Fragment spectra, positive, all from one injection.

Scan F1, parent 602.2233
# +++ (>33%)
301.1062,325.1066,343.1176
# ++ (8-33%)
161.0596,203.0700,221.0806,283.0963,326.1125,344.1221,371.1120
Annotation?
Likely formula C30H32O12 ([M+NH4]+, ion C30H36NO12+). RT 4.1 min.
Annotated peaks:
161.0596 = C10H9O2+
203.0700 = C12H11O3+
221.0806 = C12H13O4+
283.0963 = C17H15O4+
301.1062 = C17H17O5+
325.1066 = C19H17O5+
343.1176 = C19H19O6+
371.1120 = C20H19O7+

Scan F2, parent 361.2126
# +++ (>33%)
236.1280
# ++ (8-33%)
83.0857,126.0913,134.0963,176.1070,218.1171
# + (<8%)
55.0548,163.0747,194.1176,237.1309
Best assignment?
Ranked ion formulas (unconfirmed): C20H29N2O4+ (score 0.40, explains 86%). Small ions: 134.0963 C9H12N+, 126.0913 C7H12NO+, 83.0857 C6H11+. RT 4.1 min.

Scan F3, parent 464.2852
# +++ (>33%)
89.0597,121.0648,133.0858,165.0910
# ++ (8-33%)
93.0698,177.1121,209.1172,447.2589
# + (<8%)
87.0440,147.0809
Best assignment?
Tentatively OCCOCCOCCOCCOCCOCCOCCOCCOc1ccccc1 (C22H38O9, [M+NH4]+). Likely class: Phenol ethers. RT 4.1 min.
Chance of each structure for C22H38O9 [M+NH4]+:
OCCOCCOCCOCCOCCOCCOCCOCCOc1ccccc1 0.68
none of these 0.32
Annotated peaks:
87.0440 = C4H7O2+
89.0597 = C4H9O2+
93.0698 = C7H9+
121.0648 = C8H9O+
133.0858 = C6H13O3+
147.0809 = C10H11O+
165.0910 = C10H13O2+
177.1121 = C8H17O4+
209.1172 = C12H17O3+
447.2589 = C22H39O9+ (loss of NH3)

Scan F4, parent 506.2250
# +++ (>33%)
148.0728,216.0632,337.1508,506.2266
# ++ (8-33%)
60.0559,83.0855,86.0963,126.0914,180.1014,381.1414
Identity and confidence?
Ion formula probably C26H33N3NaO6+. This scan alone may not settle the call. RT 4.1 min.
Annotated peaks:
83.0855 = C6H11+
86.0963 = C5H12N+
126.0914 = C7H12NO+
148.0728 = C7H11NNaO+
180.1014 = C10H14NO2+
216.0632 = C10H11NNaO3+
337.1508 = C18H22N2NaO3+ (loss of C8H11NO3)
381.1414 = C19H22N2NaO5+ (loss of C7H11NO)
506.2266 = precursor

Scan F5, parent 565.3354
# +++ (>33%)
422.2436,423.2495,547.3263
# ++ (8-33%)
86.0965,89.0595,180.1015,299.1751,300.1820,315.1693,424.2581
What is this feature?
Ranked ion formulas (unconfirmed): C30H46N4NaO5+ (score 0.10, explains 97%). Neutral losses: H2O to 547.3263. Small ions: 89.0595 C4H9O2+, 86.0965 C5H12N+. Commonly read as 89.0595 (polyethylene glycol unit), 86.0965 (leucine or isoleucine immonium), though other structures fit. RT 4.1 min.

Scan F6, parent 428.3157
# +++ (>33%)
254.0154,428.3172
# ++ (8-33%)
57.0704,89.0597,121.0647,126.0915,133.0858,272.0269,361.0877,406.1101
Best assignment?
The ion is C27H42NO3+. This scan alone may not settle the call. RT 4.1 min.

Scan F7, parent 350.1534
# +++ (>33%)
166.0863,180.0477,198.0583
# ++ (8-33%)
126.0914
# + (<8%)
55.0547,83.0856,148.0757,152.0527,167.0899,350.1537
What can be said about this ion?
Ranked ion formulas (unconfirmed): C17H24N3O3S+ (score 0.54, explains 92%). If right, neutral C17H23N3O3S, [M+H]+. Under C17H24N3O3S+: main product ions: 198.0583 C9H12NO2S+, 180.0477 C9H10NOS+, 166.0863 C9H12NO2+, 152.0527 C8H10NS+, 148.0757 C9H10NO+, 126.0914 C7H12NO+, 83.0856 C6H11+. RT 4.1 min.

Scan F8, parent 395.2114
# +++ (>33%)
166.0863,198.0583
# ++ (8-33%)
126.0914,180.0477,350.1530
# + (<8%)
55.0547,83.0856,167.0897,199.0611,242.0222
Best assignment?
Neutral losses: C2H7N to 350.1530. Small ions: 126.0914 C7H12NO+. RT 4.1 min.

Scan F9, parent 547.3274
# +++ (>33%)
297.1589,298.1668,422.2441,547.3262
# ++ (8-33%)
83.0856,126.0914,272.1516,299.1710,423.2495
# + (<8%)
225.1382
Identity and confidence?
Likely formula C32H42N4O4 ([M+H]+, ion C32H43N4O4+). This scan alone may not settle the call. RT 4.2 min.
Annotated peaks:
83.0856 = C6H11+
126.0914 = C7H12NO+
225.1382 = C15H17N2+
272.1516 = C16H20N2O2+•
297.1589 = C18H21N2O2+
298.1668 = C18H22N2O2+•
422.2441 = C25H32N3O3+ (loss of C7H11NO)
547.3262 = precursor

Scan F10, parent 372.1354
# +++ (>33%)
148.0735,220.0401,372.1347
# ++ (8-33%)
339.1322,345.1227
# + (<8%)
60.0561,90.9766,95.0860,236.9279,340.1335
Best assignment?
Ranked ion formulas (unconfirmed): C19H19FN3O4+ (score 0.34, explains 70%). Small ions: 95.0860 C7H11+. RT 4.2 min.

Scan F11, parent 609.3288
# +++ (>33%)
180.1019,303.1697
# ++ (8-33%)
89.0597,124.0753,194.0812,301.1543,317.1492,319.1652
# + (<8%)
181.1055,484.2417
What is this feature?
Likely formula C33H44N4O7 ([M+H]+, ion C33H45N4O7+). Likely class: Tetrapyrroles and derivatives. RT 4.2 min.
Chance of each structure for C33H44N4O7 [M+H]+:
CCC1=C(C)C(Cc2[nH]c(Cc3[nH]c(CC4NC(=O)C(C)=C4CCO)c(C)c3CCC(=O)O)c(CCC(=O)O)c2C)NC1=O 0.30
CC=C1C(=O)NC(Cc2[nH]c(Cc3[nH]c(=CC4NC(=O)C(C)C4CC)c(=CO)c3CCC(=O)O)c(CCC(=O)O)c2C)C1C 0.04
CCC1C(=O)NC(Cc2[nH]c(Cc3[nH]c(C=C4NC(=O)C(C)C4CC)c(C)c3CCC(=O)O)c(CCC(=O)O)c2C)C1=CO 0.04
none of these 0.62
Annotated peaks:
124.0753 = C7H10NO+
180.1019 = C10H14NO2+
194.0812 = C10H12NO3+
301.1543 = C17H21N2O3+
303.1697 = C17H23N2O3+
317.1492 = C17H21N2O4+
319.1652 = C17H23N2O4+
484.2417 = C26H34N3O6+ (loss of C7H11NO)

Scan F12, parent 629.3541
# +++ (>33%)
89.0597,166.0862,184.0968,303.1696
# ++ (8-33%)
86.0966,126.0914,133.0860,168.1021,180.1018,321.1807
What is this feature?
Ion formula probably C33H49N4O8+. RT 4.2 min.
Annotated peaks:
86.0966 = C5H12N+
126.0914 = C7H12NO+
166.0862 = C9H12NO2+
168.1021 = C9H14NO2+
180.1018 = C10H14NO2+
184.0968 = C9H14NO3+
303.1696 = C17H23N2O3+
321.1807 = C17H25N2O4+

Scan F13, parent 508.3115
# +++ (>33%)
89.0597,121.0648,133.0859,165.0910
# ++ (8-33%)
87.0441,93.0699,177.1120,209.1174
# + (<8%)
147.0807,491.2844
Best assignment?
[M+NH4]+ of C24H42O10, probably OCCOCCOCCOCCOCCOCCOCCOCCOCCOc1ccccc1. Likely class: Phenol ethers. RT 4.2 min.
Chance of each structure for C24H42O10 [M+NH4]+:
OCCOCCOCCOCCOCCOCCOCCOCCOCCOc1ccccc1 0.76
none of these 0.24
Annotated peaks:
87.0441 = C4H7O2+
89.0597 = C4H9O2+
93.0699 = C7H9+
121.0648 = C8H9O+
133.0859 = C6H13O3+
147.0807 = C10H11O+
165.0910 = C10H13O2+
177.1120 = C8H17O4+
209.1174 = C12H17O3+
491.2844 = C24H43O10+ (loss of NH3)

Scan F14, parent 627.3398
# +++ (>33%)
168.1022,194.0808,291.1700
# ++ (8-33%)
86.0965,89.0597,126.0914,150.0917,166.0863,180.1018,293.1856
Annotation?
Likely formula C33H46N4O8 ([M+H]+, ion C33H47N4O8+). Likely class: Tetrapyrroles and derivatives. RT 4.2 min.
Annotated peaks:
86.0965 = C5H12N+
126.0914 = C7H12NO+
150.0917 = C9H12NO+
166.0863 = C9H12NO2+
168.1022 = C9H14NO2+
180.1018 = C10H14NO2+
194.0808 = C10H12NO3+
291.1700 = C16H23N2O3+
293.1856 = C16H25N2O3+

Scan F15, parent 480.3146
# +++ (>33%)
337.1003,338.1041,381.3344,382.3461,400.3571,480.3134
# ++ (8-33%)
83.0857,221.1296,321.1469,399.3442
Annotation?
Neutral losses: SO3 to 400.3571. Small ions: 83.0857 C6H11+. RT 4.2 min.

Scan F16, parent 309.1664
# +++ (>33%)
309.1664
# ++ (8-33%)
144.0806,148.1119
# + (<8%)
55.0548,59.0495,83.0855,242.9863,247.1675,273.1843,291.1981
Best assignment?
Ion formula probably C15H26NaO5+. Another ion of the same compound would help confirm this. RT 4.2 min.

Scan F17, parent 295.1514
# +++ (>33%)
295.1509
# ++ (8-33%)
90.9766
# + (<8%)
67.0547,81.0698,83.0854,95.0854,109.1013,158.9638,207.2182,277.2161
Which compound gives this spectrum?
Small ions: 109.1013 C8H13+, 95.0854 C7H11+, 83.0854 C6H11+, 81.0698 C6H9+, 67.0547 C5H7+. RT 4.2 min.

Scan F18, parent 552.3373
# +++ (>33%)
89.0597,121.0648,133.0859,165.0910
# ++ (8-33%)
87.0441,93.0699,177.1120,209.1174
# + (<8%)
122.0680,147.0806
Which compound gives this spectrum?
[M+NH4]+ of C26H46O11, probably OCCOCCOCCOCCOCCOCCOCCOCCOCCOCCOc1ccccc1. Likely class: Phenol ethers. RT 4.2 min.
Chance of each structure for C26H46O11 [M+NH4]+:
OCCOCCOCCOCCOCCOCCOCCOCCOCCOCCOc1ccccc1 0.74
none of these 0.26
Annotated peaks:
87.0441 = C4H7O2+
89.0597 = C4H9O2+
93.0699 = C7H9+
121.0648 = C8H9O+
133.0859 = C6H13O3+
147.0806 = C10H11O+
165.0910 = C10H13O2+
177.1120 = C8H17O4+
209.1174 = C12H17O3+

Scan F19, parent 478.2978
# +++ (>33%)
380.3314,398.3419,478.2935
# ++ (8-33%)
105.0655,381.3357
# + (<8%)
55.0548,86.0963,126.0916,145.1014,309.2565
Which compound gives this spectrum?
Ranked ion formulas (unconfirmed): C27H44NO4S+ (score 0.70, explains 78%). Under C27H44NO4S+: main product ions: 398.3419 C27H44NO+, 380.3314 C27H42N+, 309.2565 C23H33+, 145.1014 C11H13+, 126.0916 C7H12NO+, 86.0963 C5H12N+. Neutral losses: SO3 to 398.3419. RT 4.2 min.

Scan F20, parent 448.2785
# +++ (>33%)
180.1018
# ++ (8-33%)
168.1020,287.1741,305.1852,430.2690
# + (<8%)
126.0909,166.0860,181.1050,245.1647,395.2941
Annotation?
Ion formula probably C24H38N3O5+. RT 4.2 min.
Annotated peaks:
126.0909 = C7H12NO+
166.0860 = C9H12NO2+
168.1020 = C9H14NO2+
180.1018 = C10H14NO2+
245.1647 = C15H21N2O+
287.1741 = C17H23N2O2+ (loss of C7H15NO3)
305.1852 = C17H25N2O3+ (loss of C7H13NO2)
430.2690 = C24H36N3O4+ (loss of H2O)

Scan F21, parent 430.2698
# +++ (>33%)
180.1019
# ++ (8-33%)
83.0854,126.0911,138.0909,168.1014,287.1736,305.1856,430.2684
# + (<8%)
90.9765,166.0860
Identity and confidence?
Ion formula probably C24H36N3O4+. This scan alone may not settle the call. RT 4.3 min.
Annotated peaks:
83.0854 = C6H11+
126.0911 = C7H12NO+
138.0909 = C8H12NO+
166.0860 = C9H12NO2+
168.1014 = C9H14NO2+
180.1019 = C10H14NO2+
305.1856 = C17H25N2O3+ (loss of C7H11NO)
430.2684 = precursor

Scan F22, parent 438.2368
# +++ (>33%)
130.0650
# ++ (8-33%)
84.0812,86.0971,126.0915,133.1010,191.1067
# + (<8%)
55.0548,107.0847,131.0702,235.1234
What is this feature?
Likely formula C25H31N3O4 ([M+H]+, ion C25H32N3O4+). RT 4.3 min.
Annotated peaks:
55.0548 = C4H7+
84.0812 = C5H10N+
86.0971 = C5H12N+
107.0847 = C8H11+
126.0915 = C7H12NO+
130.0650 = C9H8N+
133.1010 = C10H13+
191.1067 = C12H15O2+
235.1234 = C16H15N2+

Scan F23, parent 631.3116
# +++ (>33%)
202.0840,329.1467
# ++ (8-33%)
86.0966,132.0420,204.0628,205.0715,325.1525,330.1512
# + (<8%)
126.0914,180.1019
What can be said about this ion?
Ion formula probably C33H44N4NaO7+. RT 4.3 min.
Chance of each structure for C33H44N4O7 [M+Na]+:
CCC1=C(C)C(Cc2[nH]c(Cc3[nH]c(CC4NC(=O)C(C)=C4CCO)c(C)c3CCC(=O)O)c(CCC(=O)O)c2C)NC1=O 0.25
none of these 0.75
Annotated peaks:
86.0966 = C5H12N+
132.0420 = C6H7NNaO+
180.1019 = C10H14NO2+
202.0840 = C10H13NNaO2+
204.0628 = C9H11NNaO3+
325.1525 = C17H22N2NaO3+

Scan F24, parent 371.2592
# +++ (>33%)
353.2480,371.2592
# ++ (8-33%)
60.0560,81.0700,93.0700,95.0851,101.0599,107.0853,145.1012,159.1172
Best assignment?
Ion formula probably C24H35O3+. RT 4.3 min.
Annotated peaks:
81.0700 = C6H9+
93.0700 = C7H9+
95.0851 = C7H11+
101.0599 = C5H9O2+
107.0853 = C8H11+
145.1012 = C11H13+
159.1172 = C12H15+
353.2480 = C24H33O2+ (loss of H2O)
371.2592 = precursor

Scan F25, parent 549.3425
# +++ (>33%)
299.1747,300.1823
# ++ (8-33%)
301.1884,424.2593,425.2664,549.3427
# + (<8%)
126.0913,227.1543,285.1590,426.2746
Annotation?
Likely formula C32H44N4O4 ([M+H]+, ion C32H45N4O4+). Likely class: Tetrapyrroles and derivatives. This scan alone may not settle the call. RT 4.3 min.
Annotated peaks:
299.1747 = C18H23N2O2+
300.1823 = C18H24N2O2+•
424.2593 = C25H34N3O3+ (loss of C7H11NO)
426.2746 = C25H36N3O3+ (loss of C7H9NO)
549.3427 = precursor

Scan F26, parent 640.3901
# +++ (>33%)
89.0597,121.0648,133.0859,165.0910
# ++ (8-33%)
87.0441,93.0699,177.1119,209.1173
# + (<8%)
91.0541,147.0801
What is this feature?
[M+NH4]+ of C30H54O13, probably OCCOCCOCCOCCOCCOCCOCCOCCOCCOCCOCCOCCOc1ccccc1. RT 4.3 min.
Chance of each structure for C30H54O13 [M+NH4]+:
OCCOCCOCCOCCOCCOCCOCCOCCOCCOCCOCCOCCOc1ccccc1 0.75
none of these 0.25
Annotated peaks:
87.0441 = C4H7O2+
89.0597 = C4H9O2+
91.0541 = C7H7+
93.0699 = C7H9+
121.0648 = C8H9O+
133.0859 = C6H13O3+
147.0801 = C10H11O+
165.0910 = C10H13O2+
177.1119 = C8H17O4+
209.1173 = C12H17O3+

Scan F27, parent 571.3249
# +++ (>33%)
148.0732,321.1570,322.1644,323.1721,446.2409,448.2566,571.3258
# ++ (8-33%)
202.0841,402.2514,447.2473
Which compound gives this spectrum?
Ion formula probably C32H44N4NaO4+. RT 4.3 min.
Annotated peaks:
148.0732 = C7H11NNaO+
202.0841 = C10H13NNaO2+
402.2514 = C24H33N3NaO+ (loss of C8H11NO3)
446.2409 = C25H33N3NaO3+ (loss of C7H11NO)
447.2473 = C25H34N3NaO3+•
448.2566 = C25H35N3NaO3+ (loss of C7H9NO)
571.3258 = precursor

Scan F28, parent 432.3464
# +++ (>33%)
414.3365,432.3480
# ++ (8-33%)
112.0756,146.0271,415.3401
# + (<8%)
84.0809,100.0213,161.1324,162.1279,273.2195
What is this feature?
[M+H]+ of C27H45NO3; a weak lead is CC1CNC2C(C)C3C(CC4C5CCC6CC(O)CCC6(C)C5CCC43C)OC2(O)C1 or something close to it. Likely class: Steroids and steroid derivatives. RT 4.3 min.
Chance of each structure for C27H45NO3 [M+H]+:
CC1CNC2C(C)C3C(CC4C5CCC6CC(O)CCC6(C)C5CCC43C)OC2(O)C1 0.35
CC1CNC2(CC1O)OC1CC3C4CCC5CC(O)CCC5(C)C4CCC3(C)C1C2C 0.06
Peimine, CC1CCC2N(C1)CC1C3CC4C(CC(O)C5CC(O)CCC54C)C3CCC1C2(C)O 0.03
none of these 0.56
Annotated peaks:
112.0756 = C6H10NO+
162.1279 = C11H16N+
414.3365 = C27H44NO2+ (loss of H2O)
432.3480 = precursor

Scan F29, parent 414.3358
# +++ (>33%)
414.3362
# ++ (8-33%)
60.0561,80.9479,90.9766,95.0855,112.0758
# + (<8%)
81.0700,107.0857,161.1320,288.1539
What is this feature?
Ion formula probably C27H44NO2+. RT 4.3 min.
Annotated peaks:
81.0700 = C6H9+
95.0855 = C7H11+
107.0857 = C8H11+
112.0758 = C6H10NO+
161.1320 = C12H17+
414.3362 = precursor

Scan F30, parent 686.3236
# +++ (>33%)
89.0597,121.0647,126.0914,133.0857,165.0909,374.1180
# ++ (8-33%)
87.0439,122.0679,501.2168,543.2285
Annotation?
Small ions: 126.0914 C7H12NO+, 89.0597 C4H9O2+, 87.0439 C4H7O2+. Commonly read as 89.0597 (polyethylene glycol unit), though other structures fit. RT 4.3 min.

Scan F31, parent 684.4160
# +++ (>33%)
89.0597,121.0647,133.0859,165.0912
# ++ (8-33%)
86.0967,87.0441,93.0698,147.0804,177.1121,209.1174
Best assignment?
Tentatively OCCOCCOCCOCCOCCOCCOCCOCCOCCOCCOCCOCCOCCOc1ccccc1 (C32H58O14, [M+NH4]+). RT 4.4 min.
Chance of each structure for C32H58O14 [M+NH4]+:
OCCOCCOCCOCCOCCOCCOCCOCCOCCOCCOCCOCCOCCOc1ccccc1 0.60
none of these 0.40
Annotated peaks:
87.0441 = C4H7O2+
89.0597 = C4H9O2+
93.0698 = C7H9+
121.0647 = C8H9O+
133.0859 = C6H13O3+
147.0804 = C10H11O+
165.0912 = C10H13O2+
177.1121 = C8H17O4+
209.1174 = C12H17O3+

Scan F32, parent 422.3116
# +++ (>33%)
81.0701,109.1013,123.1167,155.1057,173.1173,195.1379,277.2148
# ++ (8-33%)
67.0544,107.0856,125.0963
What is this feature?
Likely the lipid MG 18:1;O3 (C21H40O7, [M+NH4]+). RT 4.4 min.
Annotated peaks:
67.0544 = C5H7+
81.0701 = C6H9+
107.0856 = C8H11+
109.1013 = C8H13+
123.1167 = C9H15+
125.0963 = C8H13O+
155.1057 = C9H15O2+
173.1173 = C9H17O3+
195.1379 = C12H19O2+
277.2148 = C18H29O2+ (loss of C3H15NO5)

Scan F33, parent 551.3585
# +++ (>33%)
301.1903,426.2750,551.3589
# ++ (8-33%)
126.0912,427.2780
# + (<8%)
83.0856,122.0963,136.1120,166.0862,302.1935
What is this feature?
Ion formula probably C32H47N4O4+. RT 4.4 min.
Annotated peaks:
83.0856 = C6H11+
122.0963 = C8H12N+
126.0912 = C7H12NO+
136.1120 = C9H14N+
166.0862 = C9H12NO2+
301.1903 = C18H25N2O2+
426.2750 = C25H36N3O3+ (loss of C7H11NO)
551.3589 = precursor

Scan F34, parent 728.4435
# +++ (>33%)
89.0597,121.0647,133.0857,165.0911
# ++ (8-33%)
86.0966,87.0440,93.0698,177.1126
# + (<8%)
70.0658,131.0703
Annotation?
Tentatively OCCOCCOCCOCCOCCOCCOCCOCCOCCOCCOCCOCCOCCOCCOc1ccccc1 (C34H62O15, [M+NH4]+). Likely class: Phenol ethers. RT 4.4 min.
Chance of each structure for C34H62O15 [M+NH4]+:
OCCOCCOCCOCCOCCOCCOCCOCCOCCOCCOCCOCCOCCOCCOc1ccccc1 0.63
none of these 0.37
Annotated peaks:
87.0440 = C4H7O2+
89.0597 = C4H9O2+
93.0698 = C7H9+
121.0647 = C8H9O+
131.0703 = C6H11O3+
133.0857 = C6H13O3+
165.0911 = C10H13O2+
177.1126 = C8H17O4+

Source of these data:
Organism: Homo sapiens
Acquired on: Q Exactive
Study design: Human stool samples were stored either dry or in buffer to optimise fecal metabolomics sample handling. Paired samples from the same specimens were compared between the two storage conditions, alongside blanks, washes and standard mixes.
Run details: material: stool; method: C18 RP UHPLC positive, Q Exactive; treatment: stored in buffer
Study: Neurogerm Core buffer-stored samples.
Keywords: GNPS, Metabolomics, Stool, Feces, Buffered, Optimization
